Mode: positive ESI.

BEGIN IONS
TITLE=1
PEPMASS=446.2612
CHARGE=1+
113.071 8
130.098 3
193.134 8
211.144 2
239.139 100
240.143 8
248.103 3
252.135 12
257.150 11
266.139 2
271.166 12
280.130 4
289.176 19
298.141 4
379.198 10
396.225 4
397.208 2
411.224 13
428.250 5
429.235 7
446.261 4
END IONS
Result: Ion C19H36N5O7+, likely [M+H]+ of C19H35N5O7; structure open. It comes off at 50 s.
Assigned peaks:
- 446.261 = precursor
- 429.235 = C19H33N4O7+ (NH3 lost)
- 428.250 = C19H34N5O6+ (H2O lost)
- 411.224 = C19H31N4O6+ (H2O + NH3 lost)
- 396.225 = C18H30N5O5+ (CH6O2 lost)
- 379.198 = C18H27N4O5+ (CH9NO2 lost)
- 298.141 = C13H20N3O5+
- 289.176 = C13H25N2O5+
- 271.166 = C13H23N2O4+
- 257.150 = C12H21N2O4+
- 252.135 = C12H18N3O3+
- 239.139 = C12H19N2O3+
- 193.134 = C11H17N2O+
- 113.071 = C5H9N2O+

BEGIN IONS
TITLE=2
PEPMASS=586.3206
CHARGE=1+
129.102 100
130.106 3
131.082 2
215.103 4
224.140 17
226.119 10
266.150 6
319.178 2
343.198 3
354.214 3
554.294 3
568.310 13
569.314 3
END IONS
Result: Tentative composition C25H44N7O9+. Another ion of the same compound would help confirm this. It comes off at 37 s.
Assigned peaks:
- 568.310 = C25H42N7O8+ (H2O lost)
- 266.150 = C13H20N3O3+
- 226.119 = C10H16N3O3+
- 224.140 = C11H18N3O2+
- 129.102 = C6H13N2O+

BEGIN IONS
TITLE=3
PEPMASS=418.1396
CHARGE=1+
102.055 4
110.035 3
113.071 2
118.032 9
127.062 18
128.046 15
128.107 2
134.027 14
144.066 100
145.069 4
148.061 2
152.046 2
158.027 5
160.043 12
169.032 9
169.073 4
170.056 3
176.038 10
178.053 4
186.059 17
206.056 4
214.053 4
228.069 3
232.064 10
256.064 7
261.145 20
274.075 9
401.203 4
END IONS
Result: Ion C15H24N5O7S+, likely [M+H]+ of C15H23N5O7S; structure open. It comes off at 38 s.
Candidates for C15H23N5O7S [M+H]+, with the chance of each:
- CC(=O)NC(CCSCC1OC(n2cnc(C(N)=O)c2N)C(O)C1O)C(=O)O (in silico) 0.19
- other 0.81
Assigned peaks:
- 261.145 = C11H21N2O5+
- 232.064 = C9H14NO4S+
- 214.053 = C9H12NO3S+
- 206.056 = C9H8N3O3+
- 186.059 = C8H12NO2S+
- 176.038 = C6H10NO3S+
- 169.073 = C6H9N4O2+
- 169.032 = C8H9O2S+
- 160.043 = C6H10NO2S+
- 158.027 = C6H8NO2S+
- 144.066 = C6H10NO3+
- 134.027 = C4H8NO2S+
- 128.046 = C4H6N3O2+
- 127.062 = C4H7N4O+
- 118.032 = C4H8NOS+
- 102.055 = C4H8NO2+

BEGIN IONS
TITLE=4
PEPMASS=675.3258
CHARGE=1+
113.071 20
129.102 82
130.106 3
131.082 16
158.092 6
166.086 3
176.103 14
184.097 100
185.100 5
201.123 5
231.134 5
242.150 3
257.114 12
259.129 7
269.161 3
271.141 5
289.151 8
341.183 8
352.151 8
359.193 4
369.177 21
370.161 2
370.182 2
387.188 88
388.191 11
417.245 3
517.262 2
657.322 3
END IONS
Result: By mass alone: 131.082 C5H11N2O2+, 129.102 C6H13N2O+, 113.071 C5H9N2O+. It comes off at 42 s.

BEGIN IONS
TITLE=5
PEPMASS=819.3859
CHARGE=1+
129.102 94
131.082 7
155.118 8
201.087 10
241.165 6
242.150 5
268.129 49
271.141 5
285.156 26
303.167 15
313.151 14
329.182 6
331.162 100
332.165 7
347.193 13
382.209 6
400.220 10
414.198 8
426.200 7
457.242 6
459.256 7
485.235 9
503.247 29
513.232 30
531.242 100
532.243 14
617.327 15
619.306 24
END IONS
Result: By mass alone: 155.118 C8H15N2O+, 129.102 C6H13N2O+. It comes off at 36 s.

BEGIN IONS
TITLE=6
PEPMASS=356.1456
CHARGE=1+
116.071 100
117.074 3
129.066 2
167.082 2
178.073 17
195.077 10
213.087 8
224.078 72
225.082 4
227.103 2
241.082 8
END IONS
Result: Ranked ion formulas (unconfirmed): C15H22N3O7+ (score 0.29, explains 81%). By mass alone: 116.071 C5H10NO2+. It comes off at 43 s.

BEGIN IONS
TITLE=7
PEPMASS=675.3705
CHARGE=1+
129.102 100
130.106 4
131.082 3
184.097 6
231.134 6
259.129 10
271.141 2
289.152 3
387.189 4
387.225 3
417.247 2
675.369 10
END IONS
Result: Ranked ion formulas (unconfirmed): C32H55N2O13+ (score 0.09, explains 91%). By mass alone: 129.102 C6H13N2O+. It comes off at 56 s.

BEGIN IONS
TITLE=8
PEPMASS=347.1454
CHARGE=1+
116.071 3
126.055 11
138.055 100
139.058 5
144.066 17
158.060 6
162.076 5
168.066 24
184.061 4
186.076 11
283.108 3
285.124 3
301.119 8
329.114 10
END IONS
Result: [M+H-H2O]+ of C14H24N2O9; probably (NAM)-A, CC(=O)NC1C(O)OC(CO)C(O)C1OC(C)C(=O)NC(C)C(=O)O or a near isomer. Likely class: Organooxygen compounds. It comes off at 68 s.
Candidates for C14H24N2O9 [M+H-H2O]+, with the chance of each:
- (NAM)-A, CC(=O)NC1C(O)OC(CO)C(O)C1OC(C)C(=O)NC(C)C(=O)O 0.50
- other 0.50
Assigned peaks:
- 186.076 = C8H12NO4+
- 184.061 = C8H10NO4+
- 168.066 = C8H10NO3+
- 162.076 = C6H12NO4+
- 158.060 = C10H8NO+
- 144.066 = C6H10NO3+
- 138.055 = C7H8NO2+
- 126.055 = C6H8NO2+

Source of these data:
Species: Streptomyces sp.
Instrument: Q Exactive
Study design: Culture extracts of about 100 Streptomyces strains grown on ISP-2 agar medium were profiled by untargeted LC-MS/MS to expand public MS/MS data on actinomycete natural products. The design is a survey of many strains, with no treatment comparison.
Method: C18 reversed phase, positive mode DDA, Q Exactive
Time: 14 days
Extract: methanol
Medium: ISP-2 agar
Material: culture extract
Study: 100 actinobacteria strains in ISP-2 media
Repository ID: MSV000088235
